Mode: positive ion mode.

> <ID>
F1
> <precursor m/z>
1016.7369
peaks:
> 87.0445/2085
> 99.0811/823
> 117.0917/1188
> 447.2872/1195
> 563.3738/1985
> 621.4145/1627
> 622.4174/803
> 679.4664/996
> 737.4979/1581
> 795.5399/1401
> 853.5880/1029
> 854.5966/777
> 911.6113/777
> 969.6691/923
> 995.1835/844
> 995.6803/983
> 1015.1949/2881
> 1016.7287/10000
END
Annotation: By mass alone: 117.0917 C6H13O2+, 99.0811 C6H11O+, 87.0445 C4H7O2+. No confident formula. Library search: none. RT = 10.3 min

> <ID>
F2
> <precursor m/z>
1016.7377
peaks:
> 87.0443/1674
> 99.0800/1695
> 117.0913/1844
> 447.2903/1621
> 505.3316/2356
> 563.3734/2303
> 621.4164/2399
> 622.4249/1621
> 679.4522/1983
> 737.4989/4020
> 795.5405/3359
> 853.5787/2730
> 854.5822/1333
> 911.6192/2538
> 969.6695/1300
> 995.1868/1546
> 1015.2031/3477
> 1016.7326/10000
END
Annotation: By mass alone: 117.0913 C6H13O2+, 87.0443 C4H7O2+. No confident formula. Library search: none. RT = 10.3 min

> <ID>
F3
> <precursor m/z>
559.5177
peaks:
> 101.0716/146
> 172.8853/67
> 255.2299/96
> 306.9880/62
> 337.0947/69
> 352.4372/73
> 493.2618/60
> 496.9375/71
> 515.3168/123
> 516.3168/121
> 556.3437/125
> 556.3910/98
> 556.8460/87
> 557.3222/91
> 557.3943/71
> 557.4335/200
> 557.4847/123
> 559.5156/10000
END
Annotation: The ion is C34H68N2NaO2+. This ion alone may not settle the call. RT = 10.4 min

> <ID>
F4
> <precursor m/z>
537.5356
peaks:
> 281.2958/1151 <C18H37N2+>
> 282.2792/10000 <C18H36NO+>
> 283.2820/1187
> 299.3049/1483 <C18H39N2O+>
> 537.5354/3950 <C34H69N2O2+ precursor>
END
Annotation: [M+H]+ of C34H68N2O2; a weak lead is N-[2-(hexadecanoylamino)ethyl]hexadecanamide, CCCCCCCCCCCCCCCC(=O)NCCNC(=O)CCCCCCCCCCCCCCC or something close to it. A better scan would help confirm this. (p = 0.70). RT = 10.4 min.
Possible structures for C34H68N2O2 [M+H]+ (probability): N-[2-(hexadecanoylamino)ethyl]hexadecanamide, CCCCCCCCCCCCCCCC(=O)NCCNC(=O)CCCCCCCCCCCCCCC 70% | not listed 30%

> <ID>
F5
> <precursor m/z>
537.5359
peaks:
> 281.2964/1461
> 282.2796/10000 <C18H36NO+>
> 283.2836/2118
> 299.3030/1434
> 300.3099/493
> 537.5355/4492 <C34H69N2O2+ precursor>
END
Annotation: [M+H]+ of C34H68N2O2; a weak lead is N-[2-(hexadecanoylamino)ethyl]hexadecanamide, CCCCCCCCCCCCCCCC(=O)NCCNC(=O)CCCCCCCCCCCCCCC or something close to it. Likely class: Fatty Acyls. (p = 0.68). RT = 10.5 min.
Possible structures for C34H68N2O2 [M+H]+ (probability): N-[2-(hexadecanoylamino)ethyl]hexadecanamide, CCCCCCCCCCCCCCCC(=O)NCCNC(=O)CCCCCCCCCCCCCCC 68% | not listed 32%

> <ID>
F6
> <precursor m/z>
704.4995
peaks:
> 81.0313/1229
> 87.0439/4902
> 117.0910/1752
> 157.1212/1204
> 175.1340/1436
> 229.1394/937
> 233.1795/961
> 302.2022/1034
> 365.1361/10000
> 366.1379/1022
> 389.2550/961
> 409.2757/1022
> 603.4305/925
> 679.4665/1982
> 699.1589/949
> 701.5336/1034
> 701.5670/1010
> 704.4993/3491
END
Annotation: By mass alone: 117.0910 C6H13O2+, 87.0439 C4H7O2+. No confident formula. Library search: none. RT = 10.5 min

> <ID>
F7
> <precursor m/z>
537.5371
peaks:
> 281.2960/1936 <C18H37N2+>
> 282.2802/10000 <C18H36NO+>
> 283.2820/2037
> 299.3059/2688 <C18H39N2O+>
> 300.3158/451
> 537.5368/9380 <C34H69N2O2+ precursor>
END
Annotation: [M+H]+ of C34H68N2O2; a weak lead is N-[2-(hexadecanoylamino)ethyl]hexadecanamide, CCCCCCCCCCCCCCCC(=O)NCCNC(=O)CCCCCCCCCCCCCCC or something close to it. Likely class: Fatty Acyls. (p = 0.68). RT = 10.5 min.
Possible structures for C34H68N2O2 [M+H]+ (probability): N-[2-(hexadecanoylamino)ethyl]hexadecanamide, CCCCCCCCCCCCCCCC(=O)NCCNC(=O)CCCCCCCCCCCCCCC 68% | not listed 32%

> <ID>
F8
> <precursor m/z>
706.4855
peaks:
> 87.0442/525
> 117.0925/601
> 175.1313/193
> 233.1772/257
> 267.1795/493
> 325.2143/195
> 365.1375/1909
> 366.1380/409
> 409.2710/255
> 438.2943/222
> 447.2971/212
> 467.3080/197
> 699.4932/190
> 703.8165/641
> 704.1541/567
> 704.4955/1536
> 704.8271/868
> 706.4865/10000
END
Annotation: By mass alone: 87.0442 C4H7O2+. No confident formula. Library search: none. RT = 10.5 min

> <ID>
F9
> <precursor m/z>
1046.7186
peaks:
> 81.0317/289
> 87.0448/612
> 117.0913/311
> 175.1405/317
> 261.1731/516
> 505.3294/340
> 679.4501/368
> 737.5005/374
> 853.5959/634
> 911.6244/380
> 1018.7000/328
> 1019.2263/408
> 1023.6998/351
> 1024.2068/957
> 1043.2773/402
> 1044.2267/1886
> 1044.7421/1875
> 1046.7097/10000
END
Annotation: By mass alone: 117.0913 C6H13O2+, 87.0448 C4H7O2+. No confident formula. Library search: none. RT = 10.5 min

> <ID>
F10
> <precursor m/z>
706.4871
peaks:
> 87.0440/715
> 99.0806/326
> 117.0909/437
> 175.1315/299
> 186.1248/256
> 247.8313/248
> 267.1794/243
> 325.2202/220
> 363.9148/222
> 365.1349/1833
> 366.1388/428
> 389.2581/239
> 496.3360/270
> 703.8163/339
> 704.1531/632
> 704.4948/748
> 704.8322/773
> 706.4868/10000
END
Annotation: By mass alone: 99.0806 C6H11O+, 87.0440 C4H7O2+. No confident formula. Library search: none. RT = 10.5 min

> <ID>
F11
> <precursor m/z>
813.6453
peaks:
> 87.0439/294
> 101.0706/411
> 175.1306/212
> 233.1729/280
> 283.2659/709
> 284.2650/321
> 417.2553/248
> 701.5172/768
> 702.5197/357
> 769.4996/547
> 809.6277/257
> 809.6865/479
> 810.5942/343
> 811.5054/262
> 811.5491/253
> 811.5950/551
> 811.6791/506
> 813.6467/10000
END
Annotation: By mass alone: 101.0706 C4H9N2O+, 87.0439 C4H7O2+. No confident formula. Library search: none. RT = 10.5 min

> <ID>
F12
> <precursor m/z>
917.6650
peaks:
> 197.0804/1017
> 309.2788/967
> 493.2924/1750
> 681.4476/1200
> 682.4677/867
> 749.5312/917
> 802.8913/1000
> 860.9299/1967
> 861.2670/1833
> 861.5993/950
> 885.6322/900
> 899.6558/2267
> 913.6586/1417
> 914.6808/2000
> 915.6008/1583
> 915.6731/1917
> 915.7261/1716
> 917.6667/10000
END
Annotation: Mass differences fit H2O to 899.6558, C4H8 to 861.5993. No confident formula. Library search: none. RT = 10.5 min

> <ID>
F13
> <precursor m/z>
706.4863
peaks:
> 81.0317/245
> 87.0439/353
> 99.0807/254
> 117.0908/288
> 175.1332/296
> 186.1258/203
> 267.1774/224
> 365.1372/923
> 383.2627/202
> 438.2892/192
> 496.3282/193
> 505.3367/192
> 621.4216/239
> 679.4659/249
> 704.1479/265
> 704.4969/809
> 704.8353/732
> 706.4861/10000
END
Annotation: By mass alone: 99.0807 C6H11O+, 87.0439 C4H7O2+. No confident formula. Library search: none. RT = 10.5 min

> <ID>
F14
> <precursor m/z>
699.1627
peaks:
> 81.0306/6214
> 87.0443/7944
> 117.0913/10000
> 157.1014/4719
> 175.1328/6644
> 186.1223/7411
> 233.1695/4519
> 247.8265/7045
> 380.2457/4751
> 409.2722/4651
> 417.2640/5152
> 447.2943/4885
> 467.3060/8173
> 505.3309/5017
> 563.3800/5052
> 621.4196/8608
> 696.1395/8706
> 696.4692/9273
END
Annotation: By mass alone: 157.1014 C12H13+, 117.0913 C6H13O2+, 87.0443 C4H7O2+. No confident formula. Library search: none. RT = 10.5 min

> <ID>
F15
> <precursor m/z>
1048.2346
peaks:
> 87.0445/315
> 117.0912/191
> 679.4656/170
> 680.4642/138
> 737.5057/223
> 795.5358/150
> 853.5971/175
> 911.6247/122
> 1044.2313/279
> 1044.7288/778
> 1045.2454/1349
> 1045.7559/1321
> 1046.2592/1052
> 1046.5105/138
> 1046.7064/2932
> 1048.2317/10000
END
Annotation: By mass alone: 117.0912 C6H13O2+, 87.0445 C4H7O2+. No confident formula. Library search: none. RT = 10.5 min

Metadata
Species: Homo sapiens
MS platform: maXis
Study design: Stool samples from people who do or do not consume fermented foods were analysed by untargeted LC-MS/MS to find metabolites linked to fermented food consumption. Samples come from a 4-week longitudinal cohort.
Sample metadata: material: feces
Title: Danone fermentation study
Repository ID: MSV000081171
